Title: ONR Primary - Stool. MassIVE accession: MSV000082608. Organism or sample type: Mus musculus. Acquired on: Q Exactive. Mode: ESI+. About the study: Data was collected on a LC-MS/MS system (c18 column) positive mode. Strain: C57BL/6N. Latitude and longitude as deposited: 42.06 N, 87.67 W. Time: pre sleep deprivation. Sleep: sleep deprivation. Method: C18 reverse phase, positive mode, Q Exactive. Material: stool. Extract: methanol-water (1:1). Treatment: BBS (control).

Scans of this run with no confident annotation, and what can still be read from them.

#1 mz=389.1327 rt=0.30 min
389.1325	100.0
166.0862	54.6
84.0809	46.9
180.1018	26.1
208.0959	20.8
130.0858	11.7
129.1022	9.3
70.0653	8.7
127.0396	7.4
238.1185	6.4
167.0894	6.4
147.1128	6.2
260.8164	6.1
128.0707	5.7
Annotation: Small ions: 147.1128 C6H15N2O2+, 129.1022 C6H13N2O+, 128.0707 C6H10NO2+, 127.0396 C6H7O3+, 84.0809 C5H10N+, 70.0653 C4H8N+. No formula scored well. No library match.

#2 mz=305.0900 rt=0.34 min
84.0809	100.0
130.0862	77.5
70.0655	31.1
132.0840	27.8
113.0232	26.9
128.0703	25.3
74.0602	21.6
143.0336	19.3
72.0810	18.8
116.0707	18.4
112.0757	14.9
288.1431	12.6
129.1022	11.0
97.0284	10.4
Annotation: Small ions: 130.0862 C6H12NO2+, 129.1022 C6H13N2O+, 116.0707 C5H10NO2+, 113.0232 C5H5O3+, 112.0757 C6H10NO+, 97.0284 C5H5O2+, 84.0809 C5H10N+, 74.0602 C3H8NO+, 72.0810 C4H10N+, 70.0655 C4H8N+. No formula scored well. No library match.

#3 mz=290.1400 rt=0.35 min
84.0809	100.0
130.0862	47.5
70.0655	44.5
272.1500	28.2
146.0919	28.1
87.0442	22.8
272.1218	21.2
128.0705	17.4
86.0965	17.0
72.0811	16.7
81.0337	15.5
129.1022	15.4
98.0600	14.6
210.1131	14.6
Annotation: Small ions: 130.0862 C6H12NO2+, 128.0705 C6H10NO2+, 98.0600 C5H8NO+, 87.0442 C4H7O2+, 86.0965 C5H12N+, 84.0809 C5H10N+, 81.0337 C5H5O+, 72.0811 C4H10N+, 70.0655 C4H8N+. No formula scored well. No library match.

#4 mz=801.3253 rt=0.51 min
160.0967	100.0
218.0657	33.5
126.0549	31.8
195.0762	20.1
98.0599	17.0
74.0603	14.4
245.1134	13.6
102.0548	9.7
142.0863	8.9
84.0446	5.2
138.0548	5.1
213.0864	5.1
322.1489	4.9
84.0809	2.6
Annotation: Small ions: 160.0967 C7H14NO3+, 142.0863 C7H12NO2+, 138.0548 C7H8NO2+, 126.0549 C6H8NO2+, 102.0548 C4H8NO2+, 98.0599 C5H8NO+, 84.0446 C4H6NO+, 74.0603 C3H8NO+. No formula scored well. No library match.

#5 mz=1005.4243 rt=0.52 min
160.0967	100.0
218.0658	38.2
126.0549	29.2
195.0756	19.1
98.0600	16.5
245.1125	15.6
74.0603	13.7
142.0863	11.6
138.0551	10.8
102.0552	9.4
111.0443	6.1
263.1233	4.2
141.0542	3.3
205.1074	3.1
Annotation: Small ions: 160.0967 C7H14NO3+, 142.0863 C7H12NO2+, 138.0551 C7H8NO2+, 126.0549 C6H8NO2+, 111.0443 C6H7O2+, 102.0552 C4H8NO2+, 98.0600 C5H8NO+, 74.0603 C3H8NO+. No formula scored well. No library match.

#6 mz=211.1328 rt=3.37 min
147.1167	100.0 = C11H15+ (CH2O2 + H2O lost)
81.0700	55.0 = C6H9+
211.1324	42.5 = precursor
119.0855	35.6 = C9H11+ (C3H8O3 lost)
105.0698	35.0 = C8H9+
157.1011	33.5 = C12H13+ (3 H2O lost)
175.1121	33.2 = C12H15O+ (2 H2O lost)
91.0543	28.0 = C7H7+
193.1222	25.8 = C12H17O2+ (H2O lost)
165.1278	25.1 = C11H17O+ (CH2O2 lost)
123.1170	24.2 = C9H15+ (C3H4O3 lost)
121.1011	22.8 = C9H13+ (C3H6O3 lost)
133.1009	19.9 = C10H13+ (C2H6O3 lost)
67.0544	18.2 = C5H7+
Annotation: Tentatively the lipid FA 12:2;O2 (C12H20O4, [M+H-H2O]+). Estimated probability 0.50.

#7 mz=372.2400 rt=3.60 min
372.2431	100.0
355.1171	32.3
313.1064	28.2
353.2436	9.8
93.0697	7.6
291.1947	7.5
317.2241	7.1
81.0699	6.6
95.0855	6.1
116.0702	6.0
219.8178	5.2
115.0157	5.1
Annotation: Small ions: 116.0702 C5H10NO2+, 95.0855 C7H11+, 93.0697 C7H9+, 81.0699 C6H9+. No formula scored well. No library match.

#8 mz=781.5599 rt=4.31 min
355.2626	100.0 = C24H35O2+
373.2737	39.2 = C24H37O3+
356.2667	10.5
213.1640	5.5 = C16H21+
241.1948	4.9 = C18H25+
255.2112	3.7
91.9157	3.3
374.2780	3.2
159.1174	2.9
337.2529	2.8
570.8560	2.6
177.2254	2.4
364.8157	2.4
Annotation: Composition C48H77O8+; not identified further. This scan alone may not settle the call. Estimated probability 0.97.

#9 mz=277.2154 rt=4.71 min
277.2163	100.0 = precursor
224.1249	87.7
215.1194	76.9
233.1297	67.2
107.0856	58.3 = C8H11+
93.0698	53.5 = C7H9+
135.1169	53.4 = C10H15+
95.0855	44.0 = C7H11+
121.1009	41.2 = C9H13+
79.0544	35.5 = C6H7+
81.0699	35.2 = C6H9+
206.1146	32.7
56.9654	31.4
149.1331	28.3 = C11H17+
Annotation: Composition C18H29O2+; not identified further. Estimated probability 0.97.

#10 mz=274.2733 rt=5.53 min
274.2736	100.0 = precursor
88.0757	11.3 = C4H10NO+
106.0864	5.7 = C4H12NO2+
230.1423	3.5
119.0852	3.1
257.1886	3.0
256.2630	3.0 = C16H34NO+ (H2O lost)
239.1503	2.8
121.1014	2.8 = C9H13+
157.1014	2.5
209.8491	2.4
135.0049	2.4
81.0693	2.0 = C6H9+
Annotation: Composition C16H36NO2+; not identified further. Estimated probability 0.92.
Candidates, with the chance of each: Palmitic acid, CCCCCCCCCCCCCCCC(=O)O as [M+NH4]+ 30% | Lauryldiethanolamine, CCCCCCCCCCCCN(CCO)CCO as [M+H]+ 16% | Methyl pentadecanoate, CCCCCCCCCCCCCCC(=O)OC as [M+NH4]+ 6% | not listed 48%

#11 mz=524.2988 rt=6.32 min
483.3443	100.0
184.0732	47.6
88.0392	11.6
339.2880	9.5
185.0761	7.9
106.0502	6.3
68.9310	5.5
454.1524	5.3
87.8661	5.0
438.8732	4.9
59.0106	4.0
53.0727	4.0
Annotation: Best ion formula, uncertain: C24H47NO9P+. This scan alone may not settle the call. Much of the strong signal is not assigned to this ion.

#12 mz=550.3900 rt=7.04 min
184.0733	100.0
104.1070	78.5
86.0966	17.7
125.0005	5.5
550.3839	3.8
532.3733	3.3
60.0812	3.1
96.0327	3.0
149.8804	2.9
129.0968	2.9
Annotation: Small ions: 104.1070 C5H14NO+, 86.0966 C5H12N+. No formula scored well. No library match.

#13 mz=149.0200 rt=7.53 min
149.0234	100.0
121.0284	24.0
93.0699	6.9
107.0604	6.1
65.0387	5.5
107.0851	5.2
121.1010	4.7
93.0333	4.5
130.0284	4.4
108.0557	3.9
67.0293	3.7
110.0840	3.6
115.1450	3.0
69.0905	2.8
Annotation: Small ions: 93.0333 C6H5O+, 65.0387 C5H5+. No formula scored well. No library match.

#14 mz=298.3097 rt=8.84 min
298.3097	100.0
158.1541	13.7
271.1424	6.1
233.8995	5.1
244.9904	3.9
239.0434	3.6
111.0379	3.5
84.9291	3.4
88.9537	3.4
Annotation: Composition C19H40NO+; not identified further.

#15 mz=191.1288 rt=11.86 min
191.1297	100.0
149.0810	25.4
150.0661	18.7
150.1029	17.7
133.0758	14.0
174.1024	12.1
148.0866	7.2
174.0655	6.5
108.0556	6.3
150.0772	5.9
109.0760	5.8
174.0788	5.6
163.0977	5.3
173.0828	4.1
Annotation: Composition C10H15N4+; not identified further.
